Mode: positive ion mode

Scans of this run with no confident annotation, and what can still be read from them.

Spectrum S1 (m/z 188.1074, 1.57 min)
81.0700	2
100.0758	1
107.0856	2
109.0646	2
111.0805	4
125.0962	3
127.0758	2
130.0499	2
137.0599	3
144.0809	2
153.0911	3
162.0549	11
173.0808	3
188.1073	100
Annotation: Ion formula probably C12H14NO+. A better scan would help confirm this.

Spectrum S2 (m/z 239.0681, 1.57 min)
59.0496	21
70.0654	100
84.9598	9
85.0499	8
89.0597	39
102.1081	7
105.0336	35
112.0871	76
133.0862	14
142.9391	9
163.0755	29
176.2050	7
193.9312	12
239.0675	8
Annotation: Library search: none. No confident formula. Fragments with one fitting formula: 133.0862 C6H13O3+, 112.0871 C5H10N3+, 89.0597 C4H9O2+, 70.0654 C4H8N+, 59.0496 C3H7O+. Commonly read as 89.0597 (polyethylene glycol unit), 70.0654 (proline immonium), though other structures fit.

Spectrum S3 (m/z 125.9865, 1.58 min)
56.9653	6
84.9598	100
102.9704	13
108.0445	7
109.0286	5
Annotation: Probably not a sample metabolite as such: calcium adduct ion, CaC3H4NO2+. Estimated probability 0.65.

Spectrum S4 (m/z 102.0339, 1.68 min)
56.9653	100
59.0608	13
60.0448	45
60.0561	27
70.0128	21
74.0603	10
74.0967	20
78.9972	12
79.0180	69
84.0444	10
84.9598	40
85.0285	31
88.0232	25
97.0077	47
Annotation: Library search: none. No confident formula.

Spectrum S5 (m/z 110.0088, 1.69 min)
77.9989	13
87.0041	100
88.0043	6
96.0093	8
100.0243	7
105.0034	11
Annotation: Probably not a sample metabolite as such: magnesium adduct ion, MgC3H4NO2+. Estimated probability 0.94.

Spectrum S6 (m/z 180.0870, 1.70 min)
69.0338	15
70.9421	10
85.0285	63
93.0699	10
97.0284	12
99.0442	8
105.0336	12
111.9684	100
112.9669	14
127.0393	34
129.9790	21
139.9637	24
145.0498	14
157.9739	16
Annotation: Likely formula C6H10O5 ([M+NH4]+, ion C6H14NO5+). Much of the strong signal is not assigned to this ion.

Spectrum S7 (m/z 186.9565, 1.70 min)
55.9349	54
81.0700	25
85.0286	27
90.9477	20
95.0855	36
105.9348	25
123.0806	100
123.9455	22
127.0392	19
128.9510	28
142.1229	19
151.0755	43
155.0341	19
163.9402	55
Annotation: Probably not a sample metabolite as such: iron adduct ion, FeC4H5NO4+. Estimated probability 0.88.

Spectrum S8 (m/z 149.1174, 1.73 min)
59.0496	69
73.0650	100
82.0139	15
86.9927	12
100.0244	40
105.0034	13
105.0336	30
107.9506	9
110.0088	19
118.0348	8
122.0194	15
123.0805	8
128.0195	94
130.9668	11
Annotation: Likely formula C7H16O3 ([M+H]+, ion C7H17O3+). Much of the strong signal is not assigned to this ion.

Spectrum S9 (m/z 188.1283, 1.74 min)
55.0547	6	C4H7+ (C5H11NO3 lost)
71.0858	21	C5H11+ (C4H7NO3 lost)
74.0239	100	C2H4NO2+ (C7H14O lost)
97.1012	17	C7H13+ (C2H5NO3 lost)
99.0805	26	C6H11O+ (C3H7NO2 lost)
111.0805	5	C7H11O+ (C2H7NO2 lost)
115.1119	44	C7H15O+ (C2H3NO2 lost)
123.0807	11	C8H11O+ (CH7NO2 lost)
125.0963	6	C8H13O+ (CH5NO2 lost)
142.1229	38	C8H16NO+ (CH2O2 lost)
144.0812	4
151.0753	4
Annotation: [M+H]+ of C9H17NO3, probably 2-amino-4-oxononanoic acid, CCCCCC(=O)CC(N)C(=O)O. Likely class: Carboxylic acids and derivatives. Estimated probability 0.70.
Candidates for C9H17NO3 [M+H]+, with the chance of each: 2-amino-4-oxononanoic acid, CCCCCC(=O)CC(N)C(=O)O 0.70 | other 0.30

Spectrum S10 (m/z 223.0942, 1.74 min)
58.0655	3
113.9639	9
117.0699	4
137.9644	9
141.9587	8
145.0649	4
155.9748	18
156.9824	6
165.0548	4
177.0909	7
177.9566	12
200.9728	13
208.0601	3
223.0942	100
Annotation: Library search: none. No confident formula. Fragments with one fitting formula: 58.0655 C3H8N+.

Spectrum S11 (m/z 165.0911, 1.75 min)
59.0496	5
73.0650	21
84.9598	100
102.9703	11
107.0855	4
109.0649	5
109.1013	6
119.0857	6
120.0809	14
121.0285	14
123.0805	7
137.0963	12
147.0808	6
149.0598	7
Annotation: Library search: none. No confident formula. Losses from the precursor: CO to 137.0963. Fragments with one fitting formula: 137.0963 C9H13O+, 123.0805 C8H11O+, 120.0809 C8H10N+, 119.0857 C9H11+, 109.1013 C8H13+, 73.0650 C4H9O+.

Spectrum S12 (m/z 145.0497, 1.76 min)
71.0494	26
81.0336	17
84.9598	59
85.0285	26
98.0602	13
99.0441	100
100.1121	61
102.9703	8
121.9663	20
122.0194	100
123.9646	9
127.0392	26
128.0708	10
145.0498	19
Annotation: The ion is C6H9O4+. Much of the strong signal is not assigned to this ion.

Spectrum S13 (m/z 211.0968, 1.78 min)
70.0653	6
86.0964	6
87.0440	5	C4H7O2+ (C7H8O2 lost)
88.0757	6
93.0700	6	C7H9+ (C4H6O4 lost)
96.0445	8
105.0336	56	C7H5O+ (C4H10O3 lost)
113.9638	8
149.0599	100	C9H9O2+ (C2H6O2 lost)
150.0633	14
167.0704	22	C9H11O3+ (C2H4O lost)
187.9172	7
193.1339	26
193.9303	9
Annotation: Likely formula C11H14O4 ([M+H]+, ion C11H15O4+). Estimated probability 0.86.
Candidates for C11H14O4 [M+H]+, with the chance of each: 2-(2-Hydroxyethoxy)ethyl benzoate, O=C(OCCOCCO)c1ccccc1 0.42 | other 0.58

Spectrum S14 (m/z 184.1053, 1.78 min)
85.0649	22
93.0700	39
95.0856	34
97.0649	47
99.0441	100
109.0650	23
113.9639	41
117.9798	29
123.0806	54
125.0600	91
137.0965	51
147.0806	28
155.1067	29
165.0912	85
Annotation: Likely formula C10H14O3 ([M+H]+, ion C10H15O3+). What was isolated is the M+1 isotope of that ion. Estimated probability 0.78.

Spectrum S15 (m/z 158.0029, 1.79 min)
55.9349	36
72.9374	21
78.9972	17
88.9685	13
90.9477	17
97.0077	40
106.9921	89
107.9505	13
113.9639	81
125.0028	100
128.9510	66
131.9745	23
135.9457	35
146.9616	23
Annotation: Probably not a sample metabolite as such: iron adduct ion, FeC5H10O2+. Estimated probability 0.97.

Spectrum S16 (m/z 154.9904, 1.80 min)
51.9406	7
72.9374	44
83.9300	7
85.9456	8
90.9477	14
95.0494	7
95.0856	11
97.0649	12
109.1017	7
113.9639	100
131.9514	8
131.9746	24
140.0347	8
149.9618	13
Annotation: Likely inorganic or metal-containing ion. Estimated probability 0.80.

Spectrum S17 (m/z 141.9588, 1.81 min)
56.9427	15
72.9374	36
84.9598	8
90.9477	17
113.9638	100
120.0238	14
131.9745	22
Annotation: Likely inorganic or metal-containing ion. Estimated probability 0.80.

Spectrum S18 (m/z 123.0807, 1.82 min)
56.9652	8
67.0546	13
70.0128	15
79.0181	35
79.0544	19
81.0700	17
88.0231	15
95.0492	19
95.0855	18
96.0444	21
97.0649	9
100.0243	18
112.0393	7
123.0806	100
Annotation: Likely formula C8H10O ([M+H]+, ion C8H11O+).

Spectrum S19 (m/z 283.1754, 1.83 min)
51.0809	5
70.0654	9
80.9197	5
83.9501	5
83.9702	5
84.9214	6
89.0597	100	C4H9O2+ (C8H18O5 lost)
99.0440	18	C5H7O2+ (C7H20O5 lost)
112.0871	6
133.0861	41	C6H13O3+ (C6H14O4 lost)
151.1291	5
160.1271	6
164.9205	23
249.7784	6
Annotation: [M+H]+ of C12H26O7, probably Hexaethylene glycol, OCCOCCOCCOCCOCCOCCO. A better scan would help confirm this. Estimated probability 0.83.
Candidates for C12H26O7 [M+H]+, with the chance of each: Hexaethylene glycol, OCCOCCOCCOCCOCCOCCO 0.83 | other 0.17

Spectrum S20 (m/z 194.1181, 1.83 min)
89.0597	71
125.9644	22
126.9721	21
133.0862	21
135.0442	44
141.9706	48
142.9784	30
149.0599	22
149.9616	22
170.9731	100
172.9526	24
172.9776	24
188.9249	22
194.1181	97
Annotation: Ion formula probably C11H16NO2+. A better scan would help confirm this. Much of the strong signal is not assigned to this ion.

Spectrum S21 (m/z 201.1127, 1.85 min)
71.0495	13	C4H7O+ (C6H10O3 lost)
95.0855	15	C7H11+ (C3H6O4 lost)
99.0442	100	C5H7O2+ (C5H10O2 lost)
119.0857	13	C9H11+ (CH6O4 lost)
123.0807	26	C8H11O+ (C2H6O3 lost)
125.0601	16	C7H9O2+ (C3H8O2 lost)
127.0757	20	C7H11O2+ (C3H6O2 lost)
131.9746	31
132.9699	15
137.0964	33	C9H13O+ (CH2O2 + H2O lost)
147.0807	12	C10H11O+ (3 H2O lost)
155.1069	36	C9H15O2+ (CH2O2 lost)
165.0912	34	C10H13O2+ (2 H2O lost)
183.1020	65	C10H15O3+ (H2O lost)
Annotation: Likely formula C10H16O4 ([M+H]+, ion C10H17O4+). Estimated probability 0.88.
Candidates for C10H16O4 [M+H]+, with the chance of each: 6,9-dioxo-decanoic acid, CC(=O)CCC(=O)CCCCC(=O)O 0.31 | other 0.69

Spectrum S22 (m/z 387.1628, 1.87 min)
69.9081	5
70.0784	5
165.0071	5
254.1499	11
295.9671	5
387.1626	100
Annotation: Ion formula probably C16H28NaO9+. This ion alone may not settle the call. Estimated probability 0.73.

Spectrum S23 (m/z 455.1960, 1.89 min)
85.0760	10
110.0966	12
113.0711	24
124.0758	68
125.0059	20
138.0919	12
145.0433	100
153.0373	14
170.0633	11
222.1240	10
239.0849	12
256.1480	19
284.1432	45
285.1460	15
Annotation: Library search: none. Tentative formulas, best first: C20H31N4O6S+ 0.12. Fragments with one fitting formula: 138.0919 C8H12NO+, 124.0758 C7H10NO+, 113.0711 C5H9N2O+, 110.0966 C7H12N+, 85.0760 C4H9N2+.

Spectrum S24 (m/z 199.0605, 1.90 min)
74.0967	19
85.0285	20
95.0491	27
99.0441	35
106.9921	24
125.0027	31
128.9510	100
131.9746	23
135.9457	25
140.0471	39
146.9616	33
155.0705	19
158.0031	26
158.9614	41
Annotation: Likely formula C9H10O5 ([M+H]+, ion C9H11O5+). Much of the strong signal is not assigned to this ion.

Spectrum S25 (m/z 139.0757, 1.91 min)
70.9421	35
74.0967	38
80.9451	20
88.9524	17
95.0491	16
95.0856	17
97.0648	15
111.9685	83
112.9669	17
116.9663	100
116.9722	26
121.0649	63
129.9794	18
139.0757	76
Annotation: Ion formula probably C8H11O2+. A better scan would help confirm this. Much of the strong signal is not assigned to this ion.

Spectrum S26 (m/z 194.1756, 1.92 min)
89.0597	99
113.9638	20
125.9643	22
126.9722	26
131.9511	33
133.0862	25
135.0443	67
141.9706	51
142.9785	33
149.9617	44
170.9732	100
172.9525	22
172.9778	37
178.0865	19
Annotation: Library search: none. No confident formula.

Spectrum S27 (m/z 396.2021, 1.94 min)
68.9441	6
70.0653	8
78.8695	7
85.0283	10	C4H5O2+
86.9826	7
91.8882	10
99.0377	7
137.0601	31	C8H9O2+
141.8266	8
167.0703	100	C9H11O3+
190.1641	8
266.0801	9
268.9789	8
310.7944	10
Annotation: Ion formula probably C20H30NO7+. A better scan would help confirm this. Estimated probability 0.80.

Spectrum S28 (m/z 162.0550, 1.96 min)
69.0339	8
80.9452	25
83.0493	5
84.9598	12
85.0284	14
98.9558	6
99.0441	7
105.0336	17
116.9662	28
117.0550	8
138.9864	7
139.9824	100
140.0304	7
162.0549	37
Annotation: Ion formula probably C9H8NO2+. May be an in-source fragment. Much of the strong signal is not assigned to this ion.

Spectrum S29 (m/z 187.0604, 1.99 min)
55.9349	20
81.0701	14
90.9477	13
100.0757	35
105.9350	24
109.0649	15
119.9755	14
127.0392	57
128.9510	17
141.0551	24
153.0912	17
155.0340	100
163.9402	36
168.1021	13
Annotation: Likely formula C8H10O5 ([M+H]+, ion C8H11O5+).
